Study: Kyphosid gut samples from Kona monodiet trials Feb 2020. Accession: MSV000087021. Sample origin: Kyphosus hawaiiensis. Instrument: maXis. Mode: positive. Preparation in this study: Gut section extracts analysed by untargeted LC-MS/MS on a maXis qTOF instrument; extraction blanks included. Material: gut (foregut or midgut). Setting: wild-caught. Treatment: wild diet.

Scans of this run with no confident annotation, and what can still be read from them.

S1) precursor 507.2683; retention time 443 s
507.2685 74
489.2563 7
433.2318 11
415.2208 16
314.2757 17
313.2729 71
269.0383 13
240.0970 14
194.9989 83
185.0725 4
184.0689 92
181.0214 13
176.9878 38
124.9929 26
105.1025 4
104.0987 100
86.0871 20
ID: Best ion formula, uncertain: C22H45NaO9P+. This scan alone may not settle the call.

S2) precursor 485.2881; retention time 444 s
314.2760 23
313.2725 100 C19H37O3+ (C3H9O6P lost)
173.0159 6
155.0045 12
98.9752 8
ID: A weak lead: LPG 16:0, C22H45O9P, [M+H]+. This scan alone may not settle the call.

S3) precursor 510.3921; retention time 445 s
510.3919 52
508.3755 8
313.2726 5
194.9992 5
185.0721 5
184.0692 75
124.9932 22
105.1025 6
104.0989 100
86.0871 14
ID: The ion is C26H57NO6P+. Much of the strong signal is not assigned to this ion.

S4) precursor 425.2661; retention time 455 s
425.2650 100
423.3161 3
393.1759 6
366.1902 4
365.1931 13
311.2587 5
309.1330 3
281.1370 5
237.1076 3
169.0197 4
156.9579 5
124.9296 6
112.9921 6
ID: Best ion formula, uncertain: C25H38NaO4+. This ion alone may not settle the call.

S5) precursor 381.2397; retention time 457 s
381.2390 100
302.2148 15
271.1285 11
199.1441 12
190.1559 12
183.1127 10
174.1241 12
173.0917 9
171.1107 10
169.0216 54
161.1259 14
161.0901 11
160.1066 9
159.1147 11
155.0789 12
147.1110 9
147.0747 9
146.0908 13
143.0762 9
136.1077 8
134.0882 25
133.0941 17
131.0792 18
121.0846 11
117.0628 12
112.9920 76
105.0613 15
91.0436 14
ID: Fragments with one fitting formula: 173.0917 C7H13N2O3+.

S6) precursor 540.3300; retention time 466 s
369.3172 5
368.3165 12 C22H42NO3+ (C3H9O6P lost)
365.2670 10 C22H37O4+ (C3H14NO5P lost)
357.3260 4
356.3240 26
355.3204 100 C22H43O3+ (C3H8NO6P lost)
184.0690 9
173.0161 10
155.0062 18
106.0420 7
104.0981 5
98.9761 6
88.0300 5
ID: Likely the lipid LPS 19:0 (C25H50NO9P, [M+H]+).

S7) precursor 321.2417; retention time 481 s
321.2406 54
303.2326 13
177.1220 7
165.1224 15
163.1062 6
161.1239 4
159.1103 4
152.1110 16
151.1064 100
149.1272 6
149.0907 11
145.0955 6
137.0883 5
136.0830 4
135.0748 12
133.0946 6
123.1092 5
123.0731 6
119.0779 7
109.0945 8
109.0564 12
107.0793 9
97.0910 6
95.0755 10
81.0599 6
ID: Best ion formula, uncertain: C20H33O3+. This scan alone may not settle the call. Much of the strong signal is not assigned to this ion.

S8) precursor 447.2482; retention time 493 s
447.2479 100 precursor
429.2361 5 C20H39NaO6P+ (H2O lost)
415.2204 4 C19H37NaO6P+ (CH4O lost)
354.2686 3
353.2644 12 C19H38NaO4+ (CH3O3P lost)
314.2763 14
313.2723 60 C19H37O3+ (CH4NaO4P lost)
209.0151 18
176.9877 3
134.9754 32
95.0770 3
ID: [M+Na]+ of C20H41O7P; a weak lead is CCCCCCCCCCCCCCCC(=O)OCC(O)COP(=O)(O)OC or something close to it. Class: Glycerophospholipids.
Possible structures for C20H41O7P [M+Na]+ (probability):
  CCCCCCCCCCCCCCCC(=O)OCC(O)COP(=O)(O)OC, p=54%
  CCCCCCCCCCCCCCCC(=O)OC(CO)COP(=O)(O)OC (in silico), p=3%
  other, p=43%
